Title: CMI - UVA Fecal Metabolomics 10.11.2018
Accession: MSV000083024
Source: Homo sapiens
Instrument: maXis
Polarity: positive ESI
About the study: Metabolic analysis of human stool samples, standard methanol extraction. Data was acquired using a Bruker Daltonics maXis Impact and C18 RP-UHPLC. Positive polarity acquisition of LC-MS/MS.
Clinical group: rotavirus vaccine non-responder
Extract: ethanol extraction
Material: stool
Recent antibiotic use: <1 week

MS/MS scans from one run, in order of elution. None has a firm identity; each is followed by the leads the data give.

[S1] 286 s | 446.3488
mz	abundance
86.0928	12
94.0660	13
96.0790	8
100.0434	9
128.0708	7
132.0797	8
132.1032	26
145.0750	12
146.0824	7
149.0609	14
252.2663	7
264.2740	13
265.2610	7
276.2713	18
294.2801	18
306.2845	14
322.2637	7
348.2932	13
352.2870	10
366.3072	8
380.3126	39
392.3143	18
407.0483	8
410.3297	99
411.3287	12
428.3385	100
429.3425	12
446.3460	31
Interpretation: Best ion formula, uncertain: C24H48NO6+.

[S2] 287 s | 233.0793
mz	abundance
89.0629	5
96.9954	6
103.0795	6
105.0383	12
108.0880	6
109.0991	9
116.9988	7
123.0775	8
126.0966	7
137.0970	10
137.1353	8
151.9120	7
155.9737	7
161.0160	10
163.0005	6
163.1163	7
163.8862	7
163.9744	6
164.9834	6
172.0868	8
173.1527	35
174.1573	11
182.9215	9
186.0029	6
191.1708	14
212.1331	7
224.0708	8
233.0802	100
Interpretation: Best ion formula, uncertain: C11H14NaO4+. A better scan would help confirm this.

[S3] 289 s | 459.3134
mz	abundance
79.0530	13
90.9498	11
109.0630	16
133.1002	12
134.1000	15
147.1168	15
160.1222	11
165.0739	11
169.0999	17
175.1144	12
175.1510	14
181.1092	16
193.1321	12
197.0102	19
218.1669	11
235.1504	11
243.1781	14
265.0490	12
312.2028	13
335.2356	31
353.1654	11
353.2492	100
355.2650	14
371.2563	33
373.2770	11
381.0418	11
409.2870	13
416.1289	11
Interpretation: Low-mass fragments fit 147.1168 C11H15+. No formula scored well. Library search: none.

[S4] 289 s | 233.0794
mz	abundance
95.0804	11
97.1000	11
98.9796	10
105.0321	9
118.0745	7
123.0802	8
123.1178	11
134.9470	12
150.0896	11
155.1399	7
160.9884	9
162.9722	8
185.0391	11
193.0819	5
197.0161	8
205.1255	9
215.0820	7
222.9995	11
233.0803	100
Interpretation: Best ion formula, uncertain: C11H14NaO4+. A better scan would help confirm this.

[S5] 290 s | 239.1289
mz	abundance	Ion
95.0857	13	C7H11+
100.0767	8
105.0334	100	C7H5O+
106.0361	5
109.0651	10	C7H9O+
117.0772	9
120.9935	7
137.1284	9
149.0614	6
153.1317	6
160.9923	11
163.0749	42	C10H11O2+
164.0776	13
178.9978	6
183.0829	9
188.9408	10
196.1358	8
204.1797	5
206.9380	10
211.1310	9
215.0248	7
221.1943	12
222.8993	8
222.9922	6
Interpretation: Best ion formula, uncertain: C13H19O4+. Confidence 0.65.

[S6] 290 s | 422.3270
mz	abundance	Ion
79.0523	3
81.0694	6	C6H9+
85.0284	31	C4H5O2+
95.0833	3
99.0801	2	C6H11O+
105.0676	1
109.0648	2	C7H9O+
109.0991	4
112.9280	2
119.0527	2
123.1158	1
136.9183	1
137.0951	2
144.1055	2
149.0980	1
150.1373	1
151.0848	1
151.1091	1
157.0417	2
158.0932	3
163.1127	2	C11H15O+
180.9992	2
241.0471	1
295.1946	2
335.2393	1
417.3362	1
420.2836	1
422.3269	100	C25H44NO4+ precursor
Interpretation: Best ion formula, uncertain: C25H44NO4+. Confidence 0.57.

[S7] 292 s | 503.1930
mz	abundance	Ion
93.0713	2
96.0817	2
98.0297	2
99.0432	4
105.0338	14	C7H5O+
105.0680	2
110.1023	2
115.9622	3
119.0872	3
149.0603	100	C9H9O2+
150.0623	7
177.0008	2
179.0007	2
187.1190	2
191.0793	2
193.0862	18	C11H13O3+
233.0776	4
247.1624	2
266.2146	3
277.0706	2
312.1229	2
337.1258	7
367.2424	2
372.1682	2
409.2155	3
452.2294	2
490.3291	2
501.2877	3
Interpretation: Likely formula C26H30O10 ([M+H]+, ion C26H31O10+). A better scan would help confirm this. Confidence 0.75.
Candidates for C26H30O10 [M+H]+, with the chance of each: O=C(CCC(=O)OCCOCCOC(=O)c1ccccc1)OCCOCCOC(=O)c1ccccc1 (in silico): 0.12 | other: 0.88

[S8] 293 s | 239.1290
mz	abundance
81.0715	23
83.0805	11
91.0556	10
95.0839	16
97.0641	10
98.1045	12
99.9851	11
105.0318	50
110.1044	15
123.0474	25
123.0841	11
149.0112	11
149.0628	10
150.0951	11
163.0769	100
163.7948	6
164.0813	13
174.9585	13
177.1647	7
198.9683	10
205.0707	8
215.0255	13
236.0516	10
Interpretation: Composition C13H19O4+; not identified further. A better scan would help confirm this. Some main peaks are unassigned, so the spectrum may be mixed.

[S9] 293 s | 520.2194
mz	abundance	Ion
83.0850	5	C6H11+
99.0445	8	C5H7O2+
105.0334	23	C7H5O+
107.0868	5	C8H11+
117.0978	4
149.0599	100	C9H9O2+
156.0800	4
163.0720	5
172.9517	4
177.1441	4
181.0388	4
184.0743	4
193.0894	15	C14H11N+•
194.9711	4
214.1283	4
233.0832	7
247.0903	5
325.0611	4
337.1343	9
378.8416	6
392.2723	6
402.2331	5
418.1943	4
466.9809	5
488.5133	5
498.9811	5
507.4938	4
517.2532	5
Interpretation: Likely formula C26H30O10 ([M+NH4]+, ion C26H34NO10+). A better scan would help confirm this. Confidence 0.91.
Candidates for C26H30O10 [M+NH4]+, with the chance of each: O=C(CCC(=O)OCCOCCOC(=O)c1ccccc1)OCCOCCOC(=O)c1ccccc1 (in silico): 0.21 | other: 0.79

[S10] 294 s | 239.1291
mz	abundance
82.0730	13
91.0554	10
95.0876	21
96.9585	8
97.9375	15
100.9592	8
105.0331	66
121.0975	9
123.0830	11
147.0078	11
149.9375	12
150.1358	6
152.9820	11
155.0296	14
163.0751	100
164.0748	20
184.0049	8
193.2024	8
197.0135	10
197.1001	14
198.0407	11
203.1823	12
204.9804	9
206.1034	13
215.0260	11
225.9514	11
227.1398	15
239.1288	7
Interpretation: Composition C13H19O4+; not identified further. A better scan would help confirm this. Some main peaks are unassigned, so the spectrum may be mixed.

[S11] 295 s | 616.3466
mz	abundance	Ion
79.0519	5
106.0644	6	C7H8N+
122.0603	25	C7H8NO+
140.0686	4
152.0728	23
170.0811	6	C8H12NO3+
188.0923	33	C8H14NO4+
189.0938	5
206.1044	12
220.0368	12	C7H11NO5P+
304.0819	4
313.2752	72	C19H37O3+
314.2776	13
337.1095	9
454.2919	6
514.2981	17
515.3012	5
532.3058	100	C26H47NO8P+
533.3039	28
534.3065	7
544.3085	5
562.3148	18	C27H49NO9P+
563.3146	7
580.3246	49	C27H51NO10P+
581.3284	8
598.3337	18
599.3449	5
616.3466	22	C27H55NO12P+ precursor
Interpretation: Likely formula C27H54NO12P ([M+H]+, ion C27H55NO12P+). Confidence 0.84.
Candidates for C27H54NO12P [M+H]+, with the chance of each: CCCCCCCCCCCCCCCC(=O)OCC(O)COP(=O)(O)OCCNCC1(O)OCC(O)C(O)C1O: 0.34 | CCCCCCCCCCCCCCCC(=O)OC(CO)COP(=O)(O)OCCNCC1(O)OCC(O)C(O)C1O: 0.12 | other: 0.54

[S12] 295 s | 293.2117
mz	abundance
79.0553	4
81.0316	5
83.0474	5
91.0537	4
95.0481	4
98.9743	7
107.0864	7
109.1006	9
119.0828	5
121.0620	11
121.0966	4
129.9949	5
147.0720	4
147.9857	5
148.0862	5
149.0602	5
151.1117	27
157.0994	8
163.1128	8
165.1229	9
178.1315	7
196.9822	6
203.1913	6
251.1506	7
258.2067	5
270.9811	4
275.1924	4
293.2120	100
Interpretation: Best ion formula, uncertain: C18H29O3+.

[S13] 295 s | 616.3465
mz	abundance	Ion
85.0978	4
95.0850	4
122.0610	18	C7H8NO+
134.0567	5
140.0715	15	C7H10NO2+
152.0708	23	C8H10NO2+
170.0817	15	C8H12NO3+
188.0938	41
206.1042	17
220.0386	7
224.1134	4	C8H18NO6+
294.0692	8
313.2740	68	C19H37O3+
314.2798	17
315.2812	5
337.1083	4
454.2904	10
514.2934	15	C26H45NO7P+
515.2977	6
532.3044	100	C26H47NO8P+
533.3091	48
534.3118	7
562.3178	17
563.3196	8	C24H52O12P+
580.3219	38
581.3261	12
598.3277	15
616.3451	21	C27H55NO12P+ precursor
Interpretation: Likely formula C27H54NO12P ([M+H]+, ion C27H55NO12P+). Class: Glycerophospholipids. Confidence 0.84.
Candidates for C27H54NO12P [M+H]+, with the chance of each: CCCCCCCCCCCCCCCC(=O)OCC(O)COP(=O)(O)OCCNCC1(O)OCC(O)C(O)C1O: 0.34 | CCCCCCCCCCCCCCCC(=O)OC(CO)COP(=O)(O)OCCNCC1(O)OCC(O)C(O)C1O: 0.12 | other: 0.54

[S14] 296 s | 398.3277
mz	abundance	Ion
81.0704	1
83.0848	1
85.0281	33	C4H5O2+
86.0332	1
121.1015	1
131.0040	1
137.1354	1
144.1040	2
149.1348	1
157.0541	1
219.2096	2
237.2245	2
241.1469	1
255.1674	1
269.1715	1
283.1926	1
337.1097	1
339.2546	6	C20H35O4+
340.2617	1
383.2902	1
383.3227	1
384.2996	1
398.3292	100	C23H44NO4+ precursor
Interpretation: Composition C23H44NO4+; not identified further. A better scan would help confirm this. Confidence 0.97.

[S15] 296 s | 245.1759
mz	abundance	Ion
83.0846	50
89.9406	8
97.0639	6
97.1021	38	C7H13+
109.1004	7
119.0474	10
124.0875	22
125.0971	88	C8H13O+
126.0991	8
135.0532	7
135.0798	29
136.0837	6
153.0902	24
154.0936	7
155.1046	6
167.1019	7
171.1384	46	C10H19O2+
172.1436	8
181.1010	7
192.9991	9
193.0959	10
199.0834	6
199.1332	20	C11H19O3+
200.1369	11
204.9561	6
217.1433	100	C11H21O4+
218.1480	14
219.1752	7
Interpretation: [M+H]+ of C13H24O4; probably Diethyl azelate, CCOC(=O)CCCCCCCC(=O)OCC or a near isomer. Class: Fatty Acyls. Confidence 0.74.
Candidates for C13H24O4 [M+H]+, with the chance of each: Diethyl azelate, CCOC(=O)CCCCCCCC(=O)OCC: 0.45 | other: 0.55

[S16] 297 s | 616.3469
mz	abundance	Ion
83.0861	7	C6H11+
85.1001	6
95.0848	5	C7H11+
107.0496	5	C7H7O+
122.0615	20
123.1179	5	C9H15+
124.0731	6
140.0690	13
152.0729	22
170.0825	22	C8H12NO3+
188.0931	46	C8H14NO4+
189.0942	6
206.1017	34
220.0300	6
313.2751	100	C19H37O3+
314.2860	15	C22H36N+
454.2978	6
514.2932	14	C26H45NO7P+
515.2925	7
532.3039	92	C26H47NO8P+
533.3164	17
534.3118	6
544.3043	6	C27H47NO8P+
562.3215	29
580.3260	26	C27H51NO10P+
581.3326	6
598.3326	8
616.3484	9	C27H55NO12P+ precursor
Interpretation: Likely formula C27H54NO12P ([M+H]+, ion C27H55NO12P+). Confidence 0.83.
Candidates for C27H54NO12P [M+H]+, with the chance of each: CCCCCCCCCCCCCCCC(=O)OCC(O)COP(=O)(O)OCCNCC1(O)OCC(O)C(O)C1O: 0.34 | CCCCCCCCCCCCCCCC(=O)OC(CO)COP(=O)(O)OCCNCC1(O)OCC(O)C(O)C1O: 0.12 | other: 0.54

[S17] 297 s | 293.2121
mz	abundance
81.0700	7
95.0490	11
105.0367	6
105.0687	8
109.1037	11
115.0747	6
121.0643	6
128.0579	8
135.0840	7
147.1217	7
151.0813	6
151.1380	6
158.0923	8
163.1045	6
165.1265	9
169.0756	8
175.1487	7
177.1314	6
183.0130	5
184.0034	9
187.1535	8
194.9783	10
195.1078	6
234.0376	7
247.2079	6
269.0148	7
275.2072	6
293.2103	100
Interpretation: Best ion formula, uncertain: C18H29O3+.

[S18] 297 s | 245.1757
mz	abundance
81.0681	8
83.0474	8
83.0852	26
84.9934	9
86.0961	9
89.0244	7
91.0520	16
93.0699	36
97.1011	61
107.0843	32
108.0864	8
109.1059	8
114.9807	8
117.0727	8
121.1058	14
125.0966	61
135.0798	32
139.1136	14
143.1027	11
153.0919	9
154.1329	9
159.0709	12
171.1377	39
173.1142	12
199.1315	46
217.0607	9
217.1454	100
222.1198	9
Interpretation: Composition C13H25O4+; not identified further.

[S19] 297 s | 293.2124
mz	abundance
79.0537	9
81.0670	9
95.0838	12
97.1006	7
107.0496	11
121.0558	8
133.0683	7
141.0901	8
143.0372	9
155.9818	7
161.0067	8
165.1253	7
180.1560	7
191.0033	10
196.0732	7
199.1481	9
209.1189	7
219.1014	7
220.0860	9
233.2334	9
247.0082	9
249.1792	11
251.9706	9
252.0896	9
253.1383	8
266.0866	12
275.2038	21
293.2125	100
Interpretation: Best ion formula, uncertain: C18H29O3+.
